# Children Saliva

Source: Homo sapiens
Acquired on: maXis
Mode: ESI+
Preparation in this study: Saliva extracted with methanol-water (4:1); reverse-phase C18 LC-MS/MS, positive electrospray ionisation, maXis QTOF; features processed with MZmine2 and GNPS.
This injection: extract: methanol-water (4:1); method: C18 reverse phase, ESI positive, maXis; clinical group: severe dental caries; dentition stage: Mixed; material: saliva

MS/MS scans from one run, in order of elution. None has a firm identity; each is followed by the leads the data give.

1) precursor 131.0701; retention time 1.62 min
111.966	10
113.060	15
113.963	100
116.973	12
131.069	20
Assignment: C6H11O3+; most likely C6H10O3 as [M+H]+. No structure assigned. Much of the strong signal is not assigned to this ion.

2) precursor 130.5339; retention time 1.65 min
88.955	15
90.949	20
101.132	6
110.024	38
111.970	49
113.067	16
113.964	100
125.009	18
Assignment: Not annotated.

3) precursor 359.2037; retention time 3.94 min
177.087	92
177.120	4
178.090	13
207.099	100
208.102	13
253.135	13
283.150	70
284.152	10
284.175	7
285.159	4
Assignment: The ion is C14H27N6O5+. Class: Organonitrogen compounds. (p = 0.97).
Candidates for C14H28N6O6 [M+H-H2O]+, with the chance of each: COCN(CO)c1nc(N(COC)COC)nc(N(COC)COC)n1 0.30; not listed 0.70
Peaks: 283.150 = C11H19N6O3+; 207.099 = C7H15N2O5+

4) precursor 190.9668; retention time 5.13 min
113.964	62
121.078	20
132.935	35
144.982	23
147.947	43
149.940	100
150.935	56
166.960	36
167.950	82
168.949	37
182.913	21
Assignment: Reads as inorganic or metal-containing ion. This scan alone may not settle the call. (p = 0.76)

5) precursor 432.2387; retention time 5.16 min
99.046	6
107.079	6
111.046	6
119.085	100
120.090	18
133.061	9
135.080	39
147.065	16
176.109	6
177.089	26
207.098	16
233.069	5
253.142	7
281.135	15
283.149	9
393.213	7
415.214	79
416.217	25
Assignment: Tentative composition C24H34NO6+. (p = 0.68).
Peaks: 415.214 = C24H31O6+; 283.149 = C22H19+; 253.142 = C14H21O4+; 147.065 = C6H11O4+; 135.080 = C9H11O+; 119.085 = C9H11+

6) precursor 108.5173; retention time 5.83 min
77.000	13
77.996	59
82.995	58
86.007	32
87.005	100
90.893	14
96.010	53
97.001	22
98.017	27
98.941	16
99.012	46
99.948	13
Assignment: Reads as inorganic or metal-containing ion. This scan alone may not settle the call. (p = 0.78)

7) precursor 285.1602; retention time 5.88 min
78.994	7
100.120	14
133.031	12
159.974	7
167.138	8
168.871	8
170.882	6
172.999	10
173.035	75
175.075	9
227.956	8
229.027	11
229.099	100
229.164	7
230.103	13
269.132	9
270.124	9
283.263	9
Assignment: Tentative composition C15H26O3P+. This scan alone may not settle the call.

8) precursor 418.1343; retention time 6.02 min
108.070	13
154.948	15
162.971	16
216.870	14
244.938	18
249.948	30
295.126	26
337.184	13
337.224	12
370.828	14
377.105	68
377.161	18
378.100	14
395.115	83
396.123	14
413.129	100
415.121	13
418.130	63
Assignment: Unassigned.
